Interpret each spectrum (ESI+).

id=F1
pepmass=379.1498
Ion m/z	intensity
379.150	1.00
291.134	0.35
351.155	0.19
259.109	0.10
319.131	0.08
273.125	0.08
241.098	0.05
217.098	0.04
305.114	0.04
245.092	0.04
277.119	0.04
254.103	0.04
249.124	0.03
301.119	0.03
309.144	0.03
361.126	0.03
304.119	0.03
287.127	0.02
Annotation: Tentative composition C18H23N2O7+. tR 13.9 min.
Fragment ions: 379.150: C18H23N2O7+ precursor | 351.155: C17H23N2O6+ (loss of CO) | 309.144: C15H21N2O5+ (loss of C3H2O2) | 305.114: C15H17N2O5+ (loss of C3H6O2) | 304.119: C16H18NO5+ (loss of C2H5NO2) | 301.119: C16H17N2O4+ (loss of C2H6O3) | 291.134: C15H19N2O4+ (loss of C3H4O3) | 287.127: C17H19O4+ (loss of CH4N2O3) | 277.119: C14H17N2O4+ | 259.109: C14H15N2O3+ | 254.103: C12H16NO5+ | 249.124: C13H17N2O3+ | 245.092: C13H13N2O3+ | 241.098: C14H13N2O2+ | 217.098: C12H13N2O2+

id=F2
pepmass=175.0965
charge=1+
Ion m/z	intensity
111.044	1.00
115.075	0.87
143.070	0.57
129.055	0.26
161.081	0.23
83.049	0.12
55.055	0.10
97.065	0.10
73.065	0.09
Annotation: [M+H]+ of C8H14O4, probably Dimethyl adipate, COC(=O)CCCCC(=O)OC. tR 13.9 min.
Possible structures for C8H14O4 [M+H]+ (probability): Dimethyl adipate, COC(=O)CCCCC(=O)OC: 0.76 | something else: 0.24
Fragment ions: 161.081: C7H13O4+ (loss of CH2) | 143.070: C7H11O3+ (loss of CH4O) | 129.055: C6H9O3+ (loss of C2H6O) | 115.075: C6H11O2+ (*CCCCC(=O)OC) | 111.044: C6H7O2+ (loss of C2H8O2) | 97.065: C6H9O+ (loss of C2H6O3) | 83.049: C5H7O+ (loss of C3H8O3) | 73.065: C4H9O+ | 55.055: C4H7+

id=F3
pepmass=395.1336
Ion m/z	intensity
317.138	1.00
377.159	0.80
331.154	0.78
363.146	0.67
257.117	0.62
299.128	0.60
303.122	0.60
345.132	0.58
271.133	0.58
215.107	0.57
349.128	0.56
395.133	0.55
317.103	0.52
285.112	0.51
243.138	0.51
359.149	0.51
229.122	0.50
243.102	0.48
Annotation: Likely formula C19H22O9 ([M+H]+, ion C19H23O9+). tR 13.9 min.
Fragment ions: 395.133: C19H23O9+ precursor | 349.128: C18H21O7+ (loss of CH2O2) | 317.138: C18H21O5+ (loss of CH2O4) | 317.103: C17H17O6+ (loss of C2H6O3) | 299.128: C18H19O4+ (loss of CH4O5) | 285.112: C17H17O4+ | 271.133: C17H19O3+ | 257.117: C16H17O3+ | 243.138: C16H19O2+ | 243.102: C15H15O3+ | 229.122: C15H17O2+ | 215.107: C14H15O2+

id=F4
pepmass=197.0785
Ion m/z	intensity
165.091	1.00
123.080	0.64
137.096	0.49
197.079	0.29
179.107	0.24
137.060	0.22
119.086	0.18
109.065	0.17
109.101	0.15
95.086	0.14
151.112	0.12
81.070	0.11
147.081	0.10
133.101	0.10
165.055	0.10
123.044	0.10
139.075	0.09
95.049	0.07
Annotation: Tentative composition C8H14NaO4+. A better scan would help confirm this. Some main peaks are unassigned, so the spectrum may be mixed. tR 14.0 min.

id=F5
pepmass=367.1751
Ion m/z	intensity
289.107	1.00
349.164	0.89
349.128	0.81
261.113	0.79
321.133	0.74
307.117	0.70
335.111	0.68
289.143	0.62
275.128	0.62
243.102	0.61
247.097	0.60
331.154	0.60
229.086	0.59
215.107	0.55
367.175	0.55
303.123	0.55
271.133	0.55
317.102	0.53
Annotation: Likely formula C19H26O7 ([M+H]+, ion C19H27O7+). tR 14.0 min.
Fragment ions: 367.175: C19H27O7+ precursor | 349.164: C19H25O6+ (loss of H2O) | 331.154: C19H23O5+ (loss of 2 H2O) | 321.133: C17H21O6+ (loss of C2H6O) | 303.123: C17H19O5+ (loss of C2H8O2) | 289.143: C17H21O4+ (loss of C2H6O3) | 289.107: C16H17O5+ (loss of C3H10O2) | 275.128: C16H19O4+ (loss of C3H8O3) | 271.133: C17H19O3+ (loss of C2H8O4) | 261.113: C15H17O4+ | 247.097: C14H15O4+ | 215.107: C14H15O2+

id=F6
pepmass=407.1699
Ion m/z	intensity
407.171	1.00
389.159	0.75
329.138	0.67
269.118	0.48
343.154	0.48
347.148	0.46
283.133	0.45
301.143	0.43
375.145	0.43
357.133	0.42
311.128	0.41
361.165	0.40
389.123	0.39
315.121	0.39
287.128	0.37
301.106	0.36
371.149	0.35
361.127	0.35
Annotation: Likely formula C21H26O8 ([M+H]+, ion C21H27O8+). tR 14.0 min.
Fragment ions: 407.171: C21H27O8+ precursor | 389.159: C21H25O7+ (loss of H2O) | 371.149: C21H23O6+ (loss of 2 H2O) | 361.165: C20H25O6+ (loss of CH2O2) | 357.133: C20H21O6+ (loss of CH6O2) | 343.154: C20H23O5+ (loss of CH2O2 + H2O) | 329.138: C19H21O5+ (loss of C2H6O3) | 311.128: C19H19O4+ (loss of C2H8O4) | 301.143: C18H21O4+ | 301.106: C17H17O5+ | 287.128: C17H19O4+ | 283.133: C18H19O3+ | 269.118: C17H17O3+

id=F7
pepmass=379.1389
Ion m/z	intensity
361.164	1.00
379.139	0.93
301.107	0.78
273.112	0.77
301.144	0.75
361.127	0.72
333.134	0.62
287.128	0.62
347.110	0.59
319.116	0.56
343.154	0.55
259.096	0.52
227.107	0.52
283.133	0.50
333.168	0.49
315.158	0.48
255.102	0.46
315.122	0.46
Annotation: Likely formula C19H22O8 ([M+H]+, ion C19H23O8+). tR 14.1 min.
Fragment ions: 379.139: C19H23O8+ precursor | 361.127: C19H21O7+ (loss of H2O) | 333.134: C18H21O6+ (loss of CH2O2) | 301.144: C18H21O4+ (loss of CH2O4) | 301.107: C17H17O5+ (loss of C2H6O3) | 287.128: C17H19O4+ (loss of C2H4O4) | 283.133: C18H19O3+ (loss of CH4O5) | 273.112: C16H17O4+ | 259.096: C15H15O4+ | 255.102: C16H15O3+ | 227.107: C15H15O2+

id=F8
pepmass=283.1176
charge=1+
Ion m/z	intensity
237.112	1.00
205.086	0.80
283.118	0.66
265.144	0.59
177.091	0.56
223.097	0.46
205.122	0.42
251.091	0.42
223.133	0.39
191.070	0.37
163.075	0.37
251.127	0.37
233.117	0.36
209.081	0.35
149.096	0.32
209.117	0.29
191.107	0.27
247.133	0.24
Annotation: Likely formula C14H18O6 ([M+H]+, ion C14H19O6+). tR 14.1 min.
Fragment ions: 283.118: C14H19O6+ precursor | 251.091: C13H15O5+ (loss of CH4O) | 237.112: C13H17O4+ (loss of CH2O2) | 223.097: C12H15O4+ (loss of C2H4O2) | 209.117: C12H17O3+ (loss of C2H2O3) | 209.081: C11H13O4+ (loss of C3H6O2) | 205.122: C13H17O2+ (loss of CH2O4) | 205.086: C12H13O3+ (loss of C2H6O3) | 191.107: C12H15O2+ (loss of C2H4O4) | 191.070: C11H11O3+ (loss of C3H8O3) | 177.091: C11H13O2+ | 163.075: C10H11O2+ | 149.096: C10H13O+

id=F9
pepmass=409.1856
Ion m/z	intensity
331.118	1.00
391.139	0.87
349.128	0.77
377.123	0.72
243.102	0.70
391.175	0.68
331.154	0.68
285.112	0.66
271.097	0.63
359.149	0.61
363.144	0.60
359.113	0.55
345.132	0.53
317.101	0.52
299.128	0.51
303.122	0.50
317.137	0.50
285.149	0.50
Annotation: Likely formula C21H28O8 ([M+H]+, ion C21H29O8+). tR 14.1 min.
Fragment ions: 391.175: C21H27O7+ (loss of H2O) | 363.144: C19H23O7+ (loss of C2H6O) | 359.149: C20H23O6+ (loss of CH6O2) | 349.128: C18H21O7+ (loss of C3H8O) | 331.154: C19H23O5+ (loss of C2H6O3) | 331.118: C18H19O6+ (loss of C3H10O2) | 303.122: C17H19O5+ | 299.128: C18H19O4+ | 285.149: C18H21O3+ | 243.102: C15H15O3+

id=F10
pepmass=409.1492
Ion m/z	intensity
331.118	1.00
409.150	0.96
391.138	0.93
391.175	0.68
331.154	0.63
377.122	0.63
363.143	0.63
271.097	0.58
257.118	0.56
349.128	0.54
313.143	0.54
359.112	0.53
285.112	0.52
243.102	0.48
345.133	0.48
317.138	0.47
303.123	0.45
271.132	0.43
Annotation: Likely formula C20H24O9 ([M+H]+, ion C20H25O9+). tR 14.2 min.
Fragment ions: 409.150: C20H25O9+ precursor | 391.138: C20H23O8+ (loss of H2O) | 349.128: C18H21O7+ (loss of C2H4O2) | 345.133: C19H21O6+ (loss of CH2O2 + H2O) | 331.154: C19H23O5+ (loss of CH2O4) | 331.118: C18H19O6+ (loss of C2H6O3) | 317.138: C18H21O5+ (loss of C2H4O4) | 313.143: C19H21O4+ (loss of CH4O5) | 303.123: C17H19O5+ | 285.112: C17H17O4+ | 271.132: C17H19O3+ | 271.097: C16H15O4+ | 257.118: C16H17O3+ | 243.102: C15H15O3+

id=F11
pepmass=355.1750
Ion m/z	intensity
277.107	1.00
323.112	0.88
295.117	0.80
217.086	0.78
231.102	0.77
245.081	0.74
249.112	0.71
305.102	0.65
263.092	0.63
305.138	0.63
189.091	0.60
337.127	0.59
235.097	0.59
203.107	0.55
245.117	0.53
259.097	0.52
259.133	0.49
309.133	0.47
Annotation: Likely formula C18H26O7 ([M+H]+, ion C18H27O7+). tR 14.2 min.
Fragment ions: 309.133: C16H21O6+ (loss of C2H6O) | 305.138: C17H21O5+ (loss of CH6O2) | 295.117: C15H19O6+ (loss of C3H8O) | 277.107: C15H17O5+ (loss of C3H10O2) | 259.133: C16H19O3+ (loss of C2H8O4) | 259.097: C15H15O4+ (loss of C3H12O3) | 249.112: C14H17O4+ | 245.117: C15H17O3+ | 235.097: C13H15O4+ | 203.107: C13H15O2+ | 189.091: C12H13O2+

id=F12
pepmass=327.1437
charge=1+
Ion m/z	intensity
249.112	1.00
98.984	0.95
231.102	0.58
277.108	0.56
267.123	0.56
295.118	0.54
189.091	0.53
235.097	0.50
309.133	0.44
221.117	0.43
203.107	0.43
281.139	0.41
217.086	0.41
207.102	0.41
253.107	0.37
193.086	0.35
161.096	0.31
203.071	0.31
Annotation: Likely formula C16H22O7 ([M+H]+, ion C16H23O7+). tR 14.2 min.
Fragment ions: 309.133: C16H21O6+ (loss of H2O) | 295.118: C15H19O6+ (loss of CH4O) | 281.139: C15H21O5+ (loss of CH2O2) | 277.108: C15H17O5+ (loss of CH6O2) | 267.123: C14H19O5+ (loss of C2H4O2) | 253.107: C13H17O5+ (loss of C3H6O2) | 249.112: C14H17O4+ (loss of C2H6O3) | 235.097: C13H15O4+ (loss of C3H8O3) | 231.102: C14H15O3+ (loss of C2H8O4) | 221.117: C13H17O3+ | 217.086: C13H13O3+ | 207.102: C12H15O3+ | 203.107: C13H15O2+ | 193.086: C11H13O3+ | 189.091: C12H13O2+ | 161.096: C11H13O+

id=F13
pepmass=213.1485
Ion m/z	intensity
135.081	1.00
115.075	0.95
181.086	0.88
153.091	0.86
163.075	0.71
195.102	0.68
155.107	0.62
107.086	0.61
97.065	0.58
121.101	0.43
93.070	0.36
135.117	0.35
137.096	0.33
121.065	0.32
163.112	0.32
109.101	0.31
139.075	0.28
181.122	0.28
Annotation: Likely formula C12H20O3 ([M+H]+, ion C12H21O3+). tR 14.2 min.
Fragment ions: 181.122: C11H17O2+ (loss of CH4O) | 163.112: C11H15O+ (loss of CH6O2) | 155.107: C9H15O2+ (loss of C3H6O) | 153.091: C9H13O2+ (loss of C3H8O) | 139.075: C8H11O2+ (loss of C4H10O) | 137.096: C9H13O+ (loss of C3H8O2) | 135.117: C10H15+ (loss of C2H6O3) | 135.081: C9H11O+ (loss of C3H10O2) | 121.101: C9H13+ (loss of C3H8O3) | 115.075: C6H11O2+ (loss of C6H10O) | 109.101: C8H13+ | 107.086: C8H11+ | 97.065: C6H9O+ | 93.070: C7H9+

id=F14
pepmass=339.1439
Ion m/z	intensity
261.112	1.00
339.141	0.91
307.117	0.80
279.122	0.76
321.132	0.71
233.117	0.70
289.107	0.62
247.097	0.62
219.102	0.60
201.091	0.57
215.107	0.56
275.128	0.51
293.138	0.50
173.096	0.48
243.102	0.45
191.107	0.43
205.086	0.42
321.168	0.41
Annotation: Losses from the precursor: CH2O2 to 293.138, C2H4O2 to 279.122, CH2O2 + H2O to 275.128. tR 14.3 min.

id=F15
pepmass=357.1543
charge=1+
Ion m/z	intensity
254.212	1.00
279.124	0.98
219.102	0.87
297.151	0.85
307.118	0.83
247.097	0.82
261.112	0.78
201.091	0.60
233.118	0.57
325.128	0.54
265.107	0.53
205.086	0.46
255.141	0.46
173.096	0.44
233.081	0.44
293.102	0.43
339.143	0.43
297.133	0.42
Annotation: Likely formula C17H24O8 ([M+H]+, ion C17H25O8+). tR 14.3 min.
Fragment ions: 339.143: C17H23O7+ (loss of H2O) | 325.128: C16H21O7+ (loss of CH4O) | 307.118: C16H19O6+ (loss of CH6O2) | 297.133: C15H21O6+ (loss of C2H4O2) | 293.102: C15H17O6+ (loss of C2H8O2) | 279.124: C15H19O5+ (loss of C2H6O3) | 265.107: C14H17O5+ (loss of C3H8O3) | 261.112: C15H17O4+ (loss of C2H8O4) | 247.097: C14H15O4+ | 233.118: C14H17O3+ | 219.102: C13H15O3+ | 205.086: C12H13O3+ | 173.096: C12H13O+

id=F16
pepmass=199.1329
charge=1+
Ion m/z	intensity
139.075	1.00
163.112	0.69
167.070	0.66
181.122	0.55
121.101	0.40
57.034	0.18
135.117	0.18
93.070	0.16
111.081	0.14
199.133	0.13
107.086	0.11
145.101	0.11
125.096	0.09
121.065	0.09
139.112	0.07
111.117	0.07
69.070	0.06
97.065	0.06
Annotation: Likely formula C11H18O3 ([M+H]+, ion C11H19O3+). tR 14.3 min.
Fragment ions: 199.133: C11H19O3+ precursor | 181.122: C11H17O2+ (loss of H2O) | 163.112: C11H15O+ (loss of 2 H2O) | 145.101: C11H13+ (loss of 3 H2O) | 139.112: C9H15O+ (loss of C2H4O2) | 139.075: C8H11O2+ (loss of C3H8O) | 135.117: C10H15+ (loss of CH2O2 + H2O) | 125.096: C8H13O+ (loss of C3H6O2) | 121.101: C9H13+ (loss of C2H6O3) | 121.065: C8H9O+ (loss of C3H10O2) | 111.117: C8H15+ (loss of C3H4O3) | 111.081: C7H11O+ (loss of C4H8O2) | 107.086: C8H11+ (loss of C3H8O3) | 97.065: C6H9O+ | 93.070: C7H9+ | 69.070: C5H9+ | 57.034: C3H5O+

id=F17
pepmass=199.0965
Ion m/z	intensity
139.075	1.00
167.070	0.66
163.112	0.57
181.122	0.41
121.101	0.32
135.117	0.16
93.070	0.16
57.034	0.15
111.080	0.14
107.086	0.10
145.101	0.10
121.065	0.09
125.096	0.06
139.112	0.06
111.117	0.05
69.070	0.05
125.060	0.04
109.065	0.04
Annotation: Likely formula C10H14O4 ([M+H]+, ion C10H15O4+). tR 14.3 min.
Fragment ions: 167.070: C9H11O3+ (loss of CH4O) | 139.075: C8H11O2+ (loss of C2H4O2) | 125.096: C8H13O+ (loss of C2H2O3) | 125.060: C7H9O2+ (loss of C3H6O2) | 121.101: C9H13+ (loss of CH2O4) | 121.065: C8H9O+ (loss of C2H6O3) | 111.117: C8H15+ (loss of C2O4) | 111.080: C7H11O+ (loss of C3H4O3) | 109.065: C7H9O+ (loss of C3H6O3) | 107.086: C8H11+ (loss of C2H4O4) | 93.070: C7H9+ | 69.070: C5H9+ | 57.034: C3H5O+

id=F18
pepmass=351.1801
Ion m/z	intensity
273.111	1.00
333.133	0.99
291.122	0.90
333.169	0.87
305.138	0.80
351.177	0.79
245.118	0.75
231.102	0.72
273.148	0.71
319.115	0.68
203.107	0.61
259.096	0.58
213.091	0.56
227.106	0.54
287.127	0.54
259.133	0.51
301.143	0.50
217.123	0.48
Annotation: Likely formula C19H26O6 ([M+H]+, ion C19H27O6+). tR 14.4 min.
Fragment ions: 351.177: C19H27O6+ precursor | 305.138: C17H21O5+ (loss of C2H6O) | 301.143: C18H21O4+ (loss of CH6O2) | 291.122: C16H19O5+ (loss of C3H8O) | 287.127: C17H19O4+ (loss of C2H8O2) | 273.148: C17H21O3+ (loss of C2H6O3) | 259.133: C16H19O3+ (loss of C3H8O3) | 245.118: C15H17O3+ | 231.102: C14H15O3+ | 217.123: C14H17O2+ | 203.107: C13H15O2+

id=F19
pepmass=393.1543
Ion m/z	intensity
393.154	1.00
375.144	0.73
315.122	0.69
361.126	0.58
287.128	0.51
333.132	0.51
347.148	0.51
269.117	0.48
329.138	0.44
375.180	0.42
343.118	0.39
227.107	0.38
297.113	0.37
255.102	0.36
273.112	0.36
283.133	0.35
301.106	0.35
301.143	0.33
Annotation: Likely formula C20H24O8 ([M+H]+, ion C20H25O8+). tR 14.4 min.
Fragment ions: 393.154: C20H25O8+ precursor | 375.144: C20H23O7+ (loss of H2O) | 347.148: C19H23O6+ (loss of CH2O2) | 343.118: C19H19O6+ (loss of CH6O2) | 315.122: C18H19O5+ (loss of C2H6O3) | 301.143: C18H21O4+ (loss of C2H4O4) | 301.106: C17H17O5+ (loss of C3H8O3) | 297.113: C18H17O4+ (loss of C2H8O4) | 287.128: C17H19O4+ | 283.133: C18H19O3+ | 273.112: C16H17O4+ | 269.117: C17H17O3+ | 255.102: C16H15O3+ | 227.107: C15H15O2+

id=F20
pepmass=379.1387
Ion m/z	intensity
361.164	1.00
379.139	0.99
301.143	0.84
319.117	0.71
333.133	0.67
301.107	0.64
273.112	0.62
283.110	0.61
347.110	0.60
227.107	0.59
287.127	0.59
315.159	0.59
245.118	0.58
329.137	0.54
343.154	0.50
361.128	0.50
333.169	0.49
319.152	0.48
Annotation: Tentative composition C19H23O8+. tR 14.5 min.
Fragment ions: 379.139: C19H23O8+ precursor | 361.128: C19H21O7+ (loss of H2O) | 333.133: C18H21O6+ (loss of CH2O2) | 319.117: C17H19O6+ (loss of C2H4O2) | 301.143: C18H21O4+ (loss of CH2O4) | 301.107: C17H17O5+ (loss of C2H6O3) | 287.127: C17H19O4+ (loss of C2H4O4) | 273.112: C16H17O4+ | 245.118: C15H17O3+ | 227.107: C15H15O2+

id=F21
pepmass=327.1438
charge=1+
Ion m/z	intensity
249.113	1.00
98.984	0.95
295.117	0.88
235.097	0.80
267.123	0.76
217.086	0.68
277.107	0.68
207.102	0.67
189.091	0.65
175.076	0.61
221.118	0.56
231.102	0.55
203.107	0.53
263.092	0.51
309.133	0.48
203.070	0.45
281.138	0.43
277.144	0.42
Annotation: Likely formula C16H22O7 ([M+H]+, ion C16H23O7+). tR 14.6 min.
Fragment ions: 309.133: C16H21O6+ (loss of H2O) | 295.117: C15H19O6+ (loss of CH4O) | 281.138: C15H21O5+ (loss of CH2O2) | 277.107: C15H17O5+ (loss of CH6O2) | 267.123: C14H19O5+ (loss of C2H4O2) | 263.092: C14H15O5+ (loss of C2H8O2) | 249.113: C14H17O4+ (loss of C2H6O3) | 235.097: C13H15O4+ (loss of C3H8O3) | 231.102: C14H15O3+ (loss of C2H8O4) | 221.118: C13H17O3+ | 217.086: C13H13O3+ | 207.102: C12H15O3+ | 203.107: C13H15O2+ | 189.091: C12H13O2+ | 175.076: C11H11O2+

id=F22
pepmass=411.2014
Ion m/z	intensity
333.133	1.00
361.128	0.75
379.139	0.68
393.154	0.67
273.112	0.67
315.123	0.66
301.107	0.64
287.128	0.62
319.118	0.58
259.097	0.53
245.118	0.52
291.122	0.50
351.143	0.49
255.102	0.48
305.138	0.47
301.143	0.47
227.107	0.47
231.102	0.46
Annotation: Likely formula C21H30O8 ([M+H]+, ion C21H31O8+). tR 14.7 min.

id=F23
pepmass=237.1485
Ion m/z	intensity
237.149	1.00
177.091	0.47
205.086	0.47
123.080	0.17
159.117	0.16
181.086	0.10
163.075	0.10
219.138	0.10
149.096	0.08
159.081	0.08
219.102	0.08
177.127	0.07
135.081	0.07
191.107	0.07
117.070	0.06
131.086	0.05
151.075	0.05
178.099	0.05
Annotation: Likely formula C14H20O3 ([M+H]+, ion C14H21O3+). tR 14.8 min.
Fragment ions: 237.149: C14H21O3+ precursor | 219.138: C14H19O2+ (loss of H2O) | 191.107: C12H15O2+ (loss of C2H6O) | 181.086: C10H13O3+ (loss of C4H8) | 177.127: C12H17O+ (loss of C2H4O2) | 177.091: C11H13O2+ (loss of C3H8O) | 163.075: C10H11O2+ (loss of C4H10O) | 159.117: C12H15+ (loss of C2H6O3) | 159.081: C11H11O+ (loss of C3H10O2) | 151.075: C9H11O2+ (loss of C5H10O) | 149.096: C10H13O+ (loss of C4H8O2) | 135.081: C9H11O+ | 131.086: C10H11+ | 123.080: C8H11O+ | 117.070: C9H9+

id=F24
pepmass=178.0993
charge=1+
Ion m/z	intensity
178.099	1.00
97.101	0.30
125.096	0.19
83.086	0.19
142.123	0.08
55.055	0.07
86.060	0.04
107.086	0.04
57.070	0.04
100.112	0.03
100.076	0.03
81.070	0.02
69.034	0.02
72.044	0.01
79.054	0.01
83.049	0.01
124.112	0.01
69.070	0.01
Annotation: Tentatively 8-chlorooctanamide, NC(=O)CCCCCCCCl (C8H16ClNO, [M+H]+). tR 14.9 min.
Possible structures for C8H16ClNO [M+H]+ (probability): 8-chlorooctanamide, NC(=O)CCCCCCCCl: 0.63 | something else: 0.37
Fragment ions: 178.099: C8H17ClNO+ precursor | 142.123: C8H16NO+ (loss of HCl) | 100.112: C6H14N+ (loss of C2H3ClO) | 100.076: C5H10NO+ (loss of C3H7Cl) | 97.101: C7H13+ (loss of CH4ClNO) | 86.060: C4H8NO+ (loss of C4H9Cl) | 83.086: C6H11+ (loss of C2H6ClNO) | 81.070: C6H9+ (loss of C2H8ClNO) | 79.054: C6H7+ (loss of C2H10ClNO) | 72.044: C3H6NO+ | 69.034: C4H5O+ | 57.070: C4H9+ | 55.055: C4H7+

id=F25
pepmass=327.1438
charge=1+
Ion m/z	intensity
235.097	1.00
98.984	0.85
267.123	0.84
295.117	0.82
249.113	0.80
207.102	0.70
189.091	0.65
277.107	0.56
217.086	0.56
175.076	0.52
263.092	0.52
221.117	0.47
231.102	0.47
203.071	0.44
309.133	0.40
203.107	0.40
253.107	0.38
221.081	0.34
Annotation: Likely formula C16H22O7 ([M+H]+, ion C16H23O7+). tR 15.0 min.
Fragment ions: 309.133: C16H21O6+ (loss of H2O) | 277.107: C15H17O5+ (loss of CH6O2) | 267.123: C14H19O5+ (loss of C2H4O2) | 263.092: C14H15O5+ (loss of C2H8O2) | 253.107: C13H17O5+ (loss of C3H6O2) | 249.113: C14H17O4+ (loss of C2H6O3) | 235.097: C13H15O4+ (loss of C3H8O3) | 231.102: C14H15O3+ (loss of C2H8O4) | 221.117: C13H17O3+ | 221.081: C12H13O4+ | 217.086: C13H13O3+ | 207.102: C12H15O3+ | 203.107: C13H15O2+ | 189.091: C12H13O2+ | 175.076: C11H11O2+

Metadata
Listed for the study as a whole: Synechococcus, environmental samples
Acquired on: Q Exactive HF
Preparation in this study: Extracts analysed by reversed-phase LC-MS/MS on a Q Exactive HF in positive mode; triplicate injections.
Method: positive mode LC-MS/MS, Q Exactive HF
Dataset: DOM Interlab-LCMS 2021 - Lab24
